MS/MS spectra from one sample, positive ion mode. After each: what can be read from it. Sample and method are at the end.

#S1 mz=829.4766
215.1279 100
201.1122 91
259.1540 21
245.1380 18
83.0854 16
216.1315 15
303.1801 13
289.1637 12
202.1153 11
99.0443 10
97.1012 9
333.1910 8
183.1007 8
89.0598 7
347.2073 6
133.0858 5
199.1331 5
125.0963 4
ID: By mass alone: 99.0443 C5H7O2+, 97.1012 C7H13+, 89.0598 C4H9O2+, 83.0854 C6H11+. Observed at 767 s.

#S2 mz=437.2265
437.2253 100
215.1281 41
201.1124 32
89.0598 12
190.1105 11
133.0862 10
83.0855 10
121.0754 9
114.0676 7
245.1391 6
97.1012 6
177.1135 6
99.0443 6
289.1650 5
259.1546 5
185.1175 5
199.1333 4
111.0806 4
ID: By mass alone: 133.0862 C6H13O3+, 121.0754 C7H9N2+, 97.1012 C7H13+, 89.0598 C4H9O2+, 83.0855 C6H11+. Observed at 769 s.

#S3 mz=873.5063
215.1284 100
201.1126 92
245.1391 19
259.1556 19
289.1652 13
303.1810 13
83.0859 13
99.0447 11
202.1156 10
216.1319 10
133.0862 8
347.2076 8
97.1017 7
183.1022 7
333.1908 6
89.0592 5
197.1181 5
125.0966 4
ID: By mass alone: 133.0862 C6H13O3+, 99.0447 C5H7O2+, 97.1017 C7H13+, 89.0592 C4H9O2+, 83.0859 C6H11+. Observed at 770 s.

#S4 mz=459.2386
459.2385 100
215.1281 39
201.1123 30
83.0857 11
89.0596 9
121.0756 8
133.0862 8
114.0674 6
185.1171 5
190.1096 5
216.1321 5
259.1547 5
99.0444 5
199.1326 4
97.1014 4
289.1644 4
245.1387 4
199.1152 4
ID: By mass alone: 133.0862 C6H13O3+, 121.0756 C7H9N2+, 99.0444 C5H7O2+, 97.1014 C7H13+, 89.0596 C4H9O2+, 83.0857 C6H11+. Observed at 772 s.

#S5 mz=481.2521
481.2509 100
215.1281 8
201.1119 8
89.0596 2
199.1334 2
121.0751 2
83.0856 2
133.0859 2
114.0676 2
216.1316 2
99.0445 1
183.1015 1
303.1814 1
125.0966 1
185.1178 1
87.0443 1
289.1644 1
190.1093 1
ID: By mass alone: 125.0966 C8H13O+, 99.0445 C5H7O2+, 89.0596 C4H9O2+, 87.0443 C4H7O2+, 83.0856 C6H11+. Observed at 773 s.

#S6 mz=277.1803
235.1695 100 C15H23O2+ loss of C2H2O
277.1797 59 C17H25O3+ (precursor)
236.1735 16
275.1621 9
179.1065 8 C11H15O2+ loss of C6H10O
221.1171 8 C13H17O3+ loss of C4H8
159.1172 7 C12H15+
177.0913 5 C11H13O2+
183.1174 5 C14H15+ loss of C3H10O3
91.0540 4 C7H7+
131.0854 4 C10H11+
159.0808 4 C11H11O+
117.0702 3
129.0701 3
119.0863 3
ID: C17H25O3+; most likely C17H24O3 as [M+H]+. No structure assigned. Observed at 775 s.
Candidates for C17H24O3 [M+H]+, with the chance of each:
(2,6-ditert-butyl-4-formylphenyl) acetate, CC(=O)Oc1c(C(C)(C)C)cc(C=O)cc1C(C)(C)C 0.09
CC(=O)Oc1c(C)cc2c(c1O)C(C)CCC2C(C)C 0.03
(2,4-ditert-butyl-6-formylphenyl) acetate, CC(=O)Oc1c(C=O)cc(C(C)(C)C)cc1C(C)(C)C 0.03
not listed 0.85

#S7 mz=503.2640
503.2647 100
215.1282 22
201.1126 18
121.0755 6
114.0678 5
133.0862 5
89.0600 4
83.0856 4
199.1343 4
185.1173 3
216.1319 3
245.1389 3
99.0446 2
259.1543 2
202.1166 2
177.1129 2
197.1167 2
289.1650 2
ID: By mass alone: 121.0755 C7H9N2+, 99.0446 C5H7O2+, 89.0600 C4H9O2+, 83.0856 C6H11+. Observed at 777 s.

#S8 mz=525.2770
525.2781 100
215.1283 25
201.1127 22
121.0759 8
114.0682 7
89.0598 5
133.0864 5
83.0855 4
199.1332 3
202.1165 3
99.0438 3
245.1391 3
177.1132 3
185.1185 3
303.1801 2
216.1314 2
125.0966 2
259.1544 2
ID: By mass alone: 133.0864 C6H13O3+, 125.0966 C8H13O+, 121.0759 C7H9N2+, 89.0598 C4H9O2+, 83.0855 C6H11+. Observed at 780 s.

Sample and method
Listed for the study as a whole: Alphaproteobacteria, Gammaproteobacteria, Epsilonproteobacteria, Rubrobacteridae
Instrument: maXis
Material: bacterial cells
Extract: acetone extract of biomass
Method: C18 reversed phase, positive ESI, maXis QToF
Dataset: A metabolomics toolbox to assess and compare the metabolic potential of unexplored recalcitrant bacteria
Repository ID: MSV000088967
